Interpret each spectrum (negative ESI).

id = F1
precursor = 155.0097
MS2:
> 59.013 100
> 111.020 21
Ion formula probably C5H3N2O4-. RT = 189 s CE 35.
Fragment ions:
  111.020 C4H3N2O2-
  59.013 C2H3O2-
Candidates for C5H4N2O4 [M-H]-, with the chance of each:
  Orotic acid, O=C(O)c1cc(O)nc(O)n1, p=0.20
  other, p=0.80

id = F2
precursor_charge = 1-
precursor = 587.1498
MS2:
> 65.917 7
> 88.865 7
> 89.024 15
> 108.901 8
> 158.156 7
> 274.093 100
Tentative formulas, best first: C31H27N2O8S-, score 0.12. RT = 176 s CE 35.

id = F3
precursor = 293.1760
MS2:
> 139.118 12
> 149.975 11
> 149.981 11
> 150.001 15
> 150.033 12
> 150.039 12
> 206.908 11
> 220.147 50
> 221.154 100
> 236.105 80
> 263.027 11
Ion formula C17H25O4-; adduct and structure open. This scan alone may not settle the call. RT = 240 s CE 35.
Fragment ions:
  236.105 C13H16O4-•
  221.154 C14H21O2-
  220.147 C14H20O2-•

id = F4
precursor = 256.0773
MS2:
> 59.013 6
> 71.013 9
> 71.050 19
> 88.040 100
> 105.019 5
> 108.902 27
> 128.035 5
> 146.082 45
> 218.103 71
[M+Cl]- of C9H17NO5, probably pantothenic acid, CC(C)(CO)C(O)C(=O)NCCC(=O)O. What was isolated is the M+2 isotope of that ion. The spectrum may be mixed. RT = 181 s CE 35.

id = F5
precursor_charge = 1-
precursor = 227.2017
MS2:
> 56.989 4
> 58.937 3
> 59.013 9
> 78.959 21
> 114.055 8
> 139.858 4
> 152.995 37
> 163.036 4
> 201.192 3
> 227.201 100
Ion formula probably C14H27O2-. RT = 181 s CE 35.

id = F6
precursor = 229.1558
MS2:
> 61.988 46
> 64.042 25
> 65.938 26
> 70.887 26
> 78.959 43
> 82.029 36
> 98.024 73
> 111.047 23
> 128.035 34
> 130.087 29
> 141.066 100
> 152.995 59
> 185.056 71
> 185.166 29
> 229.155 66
Ion formula probably C11H21N2O3-. RT = 182 s CE 35.
Fragment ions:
  229.155 precursor
  185.166 C10H21N2O-
  141.066 C6H9N2O2-
  130.087 C6H12NO2-
  128.035 C5H6NO3-
  98.024 C4H4NO2-
  82.029 C4H4NO-

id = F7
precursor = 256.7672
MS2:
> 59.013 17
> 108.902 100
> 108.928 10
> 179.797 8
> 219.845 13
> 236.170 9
Reads as inorganic or metal-containing ion. The spectrum may be mixed. RT = 246 s CE 35.

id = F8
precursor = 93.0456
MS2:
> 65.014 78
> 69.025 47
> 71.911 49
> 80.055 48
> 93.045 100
Ion formula probably C5H5N2-. May be an in-source fragment. RT = 187 s CE 35.

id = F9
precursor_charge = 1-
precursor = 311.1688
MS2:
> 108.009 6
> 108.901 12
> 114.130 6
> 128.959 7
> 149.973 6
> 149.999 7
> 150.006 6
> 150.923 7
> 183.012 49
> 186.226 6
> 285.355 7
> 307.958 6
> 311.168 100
Ion formula C17H27O3S-; adduct and structure open. This scan alone may not settle the call. RT = 246 s CE 35.

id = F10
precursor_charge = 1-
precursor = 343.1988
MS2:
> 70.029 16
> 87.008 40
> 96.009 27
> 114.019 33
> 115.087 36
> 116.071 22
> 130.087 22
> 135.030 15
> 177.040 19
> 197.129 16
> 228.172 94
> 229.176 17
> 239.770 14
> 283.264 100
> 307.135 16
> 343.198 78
No confident match or formula. RT = 184 s CE 35.

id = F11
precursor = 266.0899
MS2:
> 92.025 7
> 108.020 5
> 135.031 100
Likely formula C10H13N5O4 ([M-H]-, ion C10H12N5O4-). RT = 215 s CE 35.
Fragment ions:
  135.031 C5H3N4O-
  108.020 C4H2N3O-
  92.025 C4H2N3-

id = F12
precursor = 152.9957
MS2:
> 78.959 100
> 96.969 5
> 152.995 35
Reads as inorganic or metal-containing ion. RT = 181 s CE 35.

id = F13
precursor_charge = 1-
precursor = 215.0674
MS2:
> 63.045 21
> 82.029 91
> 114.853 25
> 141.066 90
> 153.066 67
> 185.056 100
[M-H]- of C8H12N2O5; a weak lead is O=C1CCC(C(=O)NC(CO)C(=O)O)N1 or something close to it. Likely class: Carboxylic acids and derivatives. RT = 238 s CE 35.
Fragment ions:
  185.056 C7H9N2O4-
  153.066 C7H9N2O2-
  141.066 C6H9N2O2-
  82.029 C4H4NO-
  63.045 C2H7O2-
Candidates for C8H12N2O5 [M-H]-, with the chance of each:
  O=C1CCC(C(=O)NC(CO)C(=O)O)N1, p=0.55
  other, p=0.45

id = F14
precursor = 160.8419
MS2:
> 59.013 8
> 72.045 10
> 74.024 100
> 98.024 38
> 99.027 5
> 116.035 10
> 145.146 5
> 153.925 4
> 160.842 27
No confident match or formula. RT = 205 s CE 35.

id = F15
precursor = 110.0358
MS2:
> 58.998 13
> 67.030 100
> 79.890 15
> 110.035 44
Likely formula C4H5N3O ([M-H]-, ion C4H4N3O-). RT = 189 s CE 35.
Fragment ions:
  110.035 precursor
  67.030 C3H3N2-

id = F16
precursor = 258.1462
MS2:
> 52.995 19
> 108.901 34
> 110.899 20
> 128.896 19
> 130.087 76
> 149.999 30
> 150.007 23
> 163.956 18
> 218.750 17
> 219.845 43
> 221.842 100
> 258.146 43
Ion formula C11H20N3O4-; adduct and structure open. This scan alone may not settle the call. Much of the strong signal is not assigned to this ion. RT = 194 s CE 35.

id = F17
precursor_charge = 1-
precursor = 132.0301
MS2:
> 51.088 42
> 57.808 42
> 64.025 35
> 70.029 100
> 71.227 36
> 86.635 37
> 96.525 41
Ion formula probably C4H6NO4-. This scan alone may not settle the call. Much of the strong signal is not assigned to this ion. RT = 187 s CE 35.

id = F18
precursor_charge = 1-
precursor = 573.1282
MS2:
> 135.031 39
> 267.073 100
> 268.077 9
No annotation. The spectrum may be mixed. RT = 210 s CE 35.

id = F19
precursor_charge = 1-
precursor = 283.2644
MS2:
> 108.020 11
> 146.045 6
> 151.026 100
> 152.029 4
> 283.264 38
Ion formula probably C18H35O2-. Much of the strong signal is not assigned to this ion. The spectrum may be mixed. RT = 185 s CE 35.

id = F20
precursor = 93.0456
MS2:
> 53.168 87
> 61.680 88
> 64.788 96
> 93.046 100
Ion formula C5H5N2-; adduct and structure open. May be an in-source fragment. The spectrum may be mixed. RT = 247 s CE 35.

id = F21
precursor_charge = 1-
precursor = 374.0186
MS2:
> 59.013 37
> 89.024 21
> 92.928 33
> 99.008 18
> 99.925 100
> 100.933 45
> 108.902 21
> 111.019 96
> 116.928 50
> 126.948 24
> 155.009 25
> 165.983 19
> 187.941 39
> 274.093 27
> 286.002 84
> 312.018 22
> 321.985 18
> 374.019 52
Reads as inorganic or metal-containing ion. This scan alone may not settle the call. RT = 176 s CE 35.

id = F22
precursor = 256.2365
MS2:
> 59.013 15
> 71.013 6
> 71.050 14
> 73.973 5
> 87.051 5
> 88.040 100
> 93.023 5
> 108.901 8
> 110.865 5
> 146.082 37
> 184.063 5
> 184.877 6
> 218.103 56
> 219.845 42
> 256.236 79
Ion formula C16H31O2-; adduct and structure open. What was isolated is the M+1 isotope of that ion. RT = 201 s CE 35.

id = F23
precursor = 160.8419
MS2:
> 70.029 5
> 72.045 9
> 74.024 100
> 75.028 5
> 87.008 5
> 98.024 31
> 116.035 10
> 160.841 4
No annotation. The spectrum may be mixed. RT = 178 s CE 35.

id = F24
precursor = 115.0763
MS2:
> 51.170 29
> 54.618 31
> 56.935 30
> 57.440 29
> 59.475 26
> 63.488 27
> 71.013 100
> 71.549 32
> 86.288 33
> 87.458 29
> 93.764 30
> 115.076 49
Ion formula C6H11O2-; adduct and structure open. This scan alone may not settle the call. Much of the strong signal is not assigned to this ion. RT = 178 s CE 35.

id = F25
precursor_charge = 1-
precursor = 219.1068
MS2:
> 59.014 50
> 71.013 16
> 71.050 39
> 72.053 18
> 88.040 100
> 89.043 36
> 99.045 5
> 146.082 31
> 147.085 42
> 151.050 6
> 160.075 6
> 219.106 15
[M-H]- of C9H17NO5; best candidate, uncertain: pantothenic acid, CC(C)(CO)C(O)C(=O)NCCC(=O)O. What was isolated is the M+1 isotope of that ion. RT = 180 s CE 35.

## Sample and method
Species: Vibrio cholerae
MS platform: Thermo Fusion Orbitrap
Study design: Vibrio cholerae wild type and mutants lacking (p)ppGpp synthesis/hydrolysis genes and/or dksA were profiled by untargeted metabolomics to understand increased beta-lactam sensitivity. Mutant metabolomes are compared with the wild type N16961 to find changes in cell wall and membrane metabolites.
Material: bacterial cells
Method: hilic neg
Strain: N16961 background
This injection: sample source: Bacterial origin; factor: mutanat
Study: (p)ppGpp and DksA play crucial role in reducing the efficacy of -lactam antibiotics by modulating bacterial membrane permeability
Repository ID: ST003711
